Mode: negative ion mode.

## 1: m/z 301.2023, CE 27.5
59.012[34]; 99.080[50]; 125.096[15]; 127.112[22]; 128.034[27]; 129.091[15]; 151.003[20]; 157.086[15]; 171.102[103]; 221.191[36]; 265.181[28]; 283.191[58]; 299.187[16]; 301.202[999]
Precursor loses H2O to 283.191, 2 H2O to 265.181. No formula scored well. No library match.

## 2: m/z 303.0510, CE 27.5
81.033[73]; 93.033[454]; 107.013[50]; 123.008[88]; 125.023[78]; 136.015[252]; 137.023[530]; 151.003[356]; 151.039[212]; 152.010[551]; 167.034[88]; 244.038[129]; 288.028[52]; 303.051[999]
The ion is C15H11O7-.

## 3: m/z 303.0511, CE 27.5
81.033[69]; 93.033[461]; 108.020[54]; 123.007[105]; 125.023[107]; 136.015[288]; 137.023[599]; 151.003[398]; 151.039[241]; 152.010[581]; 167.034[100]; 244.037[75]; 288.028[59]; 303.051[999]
The ion is C15H11O7-.

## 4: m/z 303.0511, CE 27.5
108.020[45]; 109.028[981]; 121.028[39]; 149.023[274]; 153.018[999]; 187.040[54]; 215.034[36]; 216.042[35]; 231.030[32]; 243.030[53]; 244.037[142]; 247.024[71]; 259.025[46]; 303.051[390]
The ion is C15H11O7-.

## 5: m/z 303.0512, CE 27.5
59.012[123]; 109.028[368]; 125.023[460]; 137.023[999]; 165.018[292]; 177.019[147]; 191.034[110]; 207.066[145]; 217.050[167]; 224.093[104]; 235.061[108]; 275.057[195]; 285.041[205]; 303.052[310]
Precursor loses H2O to 285.041, CO to 275.057, C3H2O3 to 217.050. No formula scored well. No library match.

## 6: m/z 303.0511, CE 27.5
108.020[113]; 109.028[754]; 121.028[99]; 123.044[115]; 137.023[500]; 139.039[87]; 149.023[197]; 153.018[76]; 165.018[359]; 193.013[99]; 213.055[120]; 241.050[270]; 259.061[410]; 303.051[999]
The ion is C15H11O7-.

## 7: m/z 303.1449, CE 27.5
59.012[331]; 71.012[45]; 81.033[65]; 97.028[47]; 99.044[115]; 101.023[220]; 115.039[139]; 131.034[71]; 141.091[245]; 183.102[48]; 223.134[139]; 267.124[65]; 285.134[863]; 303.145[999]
C14H23O7-; most likely C14H24O7 as [M-H]-. No structure assigned.

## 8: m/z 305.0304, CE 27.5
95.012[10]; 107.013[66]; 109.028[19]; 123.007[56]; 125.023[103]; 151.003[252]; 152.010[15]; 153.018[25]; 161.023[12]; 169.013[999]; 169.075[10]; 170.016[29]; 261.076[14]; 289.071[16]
C14H9O8-; most likely C14H10O8 as [M-H]-. No structure assigned.

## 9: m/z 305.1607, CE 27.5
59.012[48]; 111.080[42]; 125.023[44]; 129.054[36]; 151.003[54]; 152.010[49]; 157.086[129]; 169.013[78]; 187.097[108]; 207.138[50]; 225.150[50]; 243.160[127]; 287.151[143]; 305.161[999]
The ion is C14H25O7-.

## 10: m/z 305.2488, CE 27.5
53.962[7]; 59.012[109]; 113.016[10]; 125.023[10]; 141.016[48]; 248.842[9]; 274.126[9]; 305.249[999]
C20H33O2-; most likely C20H34O2 as [M-H]-. No structure assigned.

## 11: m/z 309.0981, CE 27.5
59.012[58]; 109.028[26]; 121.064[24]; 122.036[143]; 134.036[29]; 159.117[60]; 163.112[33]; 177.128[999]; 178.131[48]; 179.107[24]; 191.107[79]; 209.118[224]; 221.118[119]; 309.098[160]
C15H17O7-; most likely C15H18O7 as [M-H]-. No structure assigned.

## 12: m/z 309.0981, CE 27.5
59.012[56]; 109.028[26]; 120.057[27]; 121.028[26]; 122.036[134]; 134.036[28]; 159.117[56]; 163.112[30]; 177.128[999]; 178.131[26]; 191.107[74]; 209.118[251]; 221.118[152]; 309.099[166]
C15H17O7-; most likely C15H18O7 as [M-H]-. No structure assigned.

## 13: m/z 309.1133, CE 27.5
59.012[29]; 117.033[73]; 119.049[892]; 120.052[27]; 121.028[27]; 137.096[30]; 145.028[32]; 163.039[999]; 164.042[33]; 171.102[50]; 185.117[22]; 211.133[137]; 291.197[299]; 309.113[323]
C19H17O4-; most likely C19H18O4 as [M-H]-. No structure assigned.

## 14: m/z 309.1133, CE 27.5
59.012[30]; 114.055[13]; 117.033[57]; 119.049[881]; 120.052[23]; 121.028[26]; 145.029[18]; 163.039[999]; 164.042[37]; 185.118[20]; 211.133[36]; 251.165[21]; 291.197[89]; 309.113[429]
C19H17O4-; most likely C19H18O4 as [M-H]-. No structure assigned.

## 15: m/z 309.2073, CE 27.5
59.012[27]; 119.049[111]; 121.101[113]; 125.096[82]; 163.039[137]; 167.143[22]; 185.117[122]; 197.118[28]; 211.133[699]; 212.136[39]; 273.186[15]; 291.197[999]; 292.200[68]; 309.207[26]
Tentative composition C18H29O4-. This spectrum alone may not be enough to confirm it. Confidence 0.73.
Peak formulas, by exact mass: 211.133 = C12H19O3- loss of C6H10O; 291.197 = C18H27O3- loss of H2O; 309.207 = precursor

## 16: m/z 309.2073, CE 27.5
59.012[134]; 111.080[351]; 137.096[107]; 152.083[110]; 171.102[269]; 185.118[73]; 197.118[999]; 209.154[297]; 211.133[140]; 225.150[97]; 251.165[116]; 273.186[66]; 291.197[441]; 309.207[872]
Precursor loses H2O to 291.197. No formula scored well. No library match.

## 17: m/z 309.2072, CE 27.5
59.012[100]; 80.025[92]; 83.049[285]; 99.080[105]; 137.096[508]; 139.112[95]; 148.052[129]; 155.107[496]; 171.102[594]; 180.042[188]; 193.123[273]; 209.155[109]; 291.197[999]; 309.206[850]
Tentative composition C18H29O4-. This spectrum alone may not be enough to confirm it.

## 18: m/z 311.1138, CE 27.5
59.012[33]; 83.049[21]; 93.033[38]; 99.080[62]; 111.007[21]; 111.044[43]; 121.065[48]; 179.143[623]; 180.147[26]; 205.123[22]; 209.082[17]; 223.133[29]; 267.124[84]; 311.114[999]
Tentative composition C15H19O7-.

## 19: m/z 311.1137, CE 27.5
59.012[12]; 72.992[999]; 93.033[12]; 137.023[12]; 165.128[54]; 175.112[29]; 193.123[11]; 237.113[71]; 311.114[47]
C15H19O7-; most likely C15H20O7 as [M-H]-. No structure assigned.

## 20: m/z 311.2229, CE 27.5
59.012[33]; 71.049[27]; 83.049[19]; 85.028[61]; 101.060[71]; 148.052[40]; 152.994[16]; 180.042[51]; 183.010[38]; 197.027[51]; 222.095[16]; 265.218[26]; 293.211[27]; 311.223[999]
Tentative composition C18H31O4-.

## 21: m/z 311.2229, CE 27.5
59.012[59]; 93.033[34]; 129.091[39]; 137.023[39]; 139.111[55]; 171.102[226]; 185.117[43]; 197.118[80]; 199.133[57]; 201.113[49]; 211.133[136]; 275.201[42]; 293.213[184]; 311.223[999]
Tentative composition C18H31O4-. This spectrum alone may not be enough to confirm it.

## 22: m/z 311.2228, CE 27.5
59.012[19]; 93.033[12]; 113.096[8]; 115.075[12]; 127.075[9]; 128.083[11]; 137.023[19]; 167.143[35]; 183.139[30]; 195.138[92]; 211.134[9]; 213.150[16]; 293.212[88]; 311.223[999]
Tentative composition C18H31O4-. This spectrum alone may not be enough to confirm it.

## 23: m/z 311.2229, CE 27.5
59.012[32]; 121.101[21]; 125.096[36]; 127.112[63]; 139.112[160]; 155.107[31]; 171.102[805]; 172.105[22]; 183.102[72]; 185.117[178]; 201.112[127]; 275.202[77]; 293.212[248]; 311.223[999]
Tentative composition C18H31O4-. This spectrum alone may not be enough to confirm it.

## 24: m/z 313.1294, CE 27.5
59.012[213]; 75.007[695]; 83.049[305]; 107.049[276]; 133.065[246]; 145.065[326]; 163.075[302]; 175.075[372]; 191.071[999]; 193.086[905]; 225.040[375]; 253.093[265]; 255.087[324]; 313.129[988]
Tentative composition C15H21O7-.

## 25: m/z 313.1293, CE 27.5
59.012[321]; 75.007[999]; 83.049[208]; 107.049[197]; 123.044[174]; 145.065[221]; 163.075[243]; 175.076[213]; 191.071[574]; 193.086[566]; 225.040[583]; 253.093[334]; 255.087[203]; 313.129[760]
Tentative composition C15H21O7-.

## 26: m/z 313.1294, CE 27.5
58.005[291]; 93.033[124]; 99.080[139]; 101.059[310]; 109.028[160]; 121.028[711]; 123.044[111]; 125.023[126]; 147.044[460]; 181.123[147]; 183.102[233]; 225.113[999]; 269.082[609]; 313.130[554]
Tentative composition C15H21O7-.

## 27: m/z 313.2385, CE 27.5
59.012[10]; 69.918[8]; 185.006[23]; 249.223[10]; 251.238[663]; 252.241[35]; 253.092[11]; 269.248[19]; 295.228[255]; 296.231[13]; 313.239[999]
A weak lead: FA 18:1;O2, C18H34O4, [M-H]-. Confidence 0.52.
Peak formulas, by exact mass: 251.238 = C17H31O- loss of CH2O3; 295.228 = C18H31O3- loss of H2O; 313.239 = precursor

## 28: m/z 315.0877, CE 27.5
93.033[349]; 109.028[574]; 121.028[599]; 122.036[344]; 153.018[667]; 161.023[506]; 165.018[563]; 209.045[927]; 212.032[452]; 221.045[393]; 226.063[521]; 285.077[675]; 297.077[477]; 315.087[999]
The ion is C17H15O6-.

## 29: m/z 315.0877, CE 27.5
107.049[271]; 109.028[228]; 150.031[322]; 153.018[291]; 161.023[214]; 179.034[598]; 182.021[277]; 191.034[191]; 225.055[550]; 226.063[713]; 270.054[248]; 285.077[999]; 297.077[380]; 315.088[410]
Precursor loses H2O to 297.077, CH2O to 285.077. Small ions: 150.031 C6H4N3O2-. No formula scored well. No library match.

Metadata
Study organism: Ginkgo biloba
Acquired on: Q Exactive
Data set: Reference metabolome of Ginkgo biloba, several tissues, redundant spectra removed
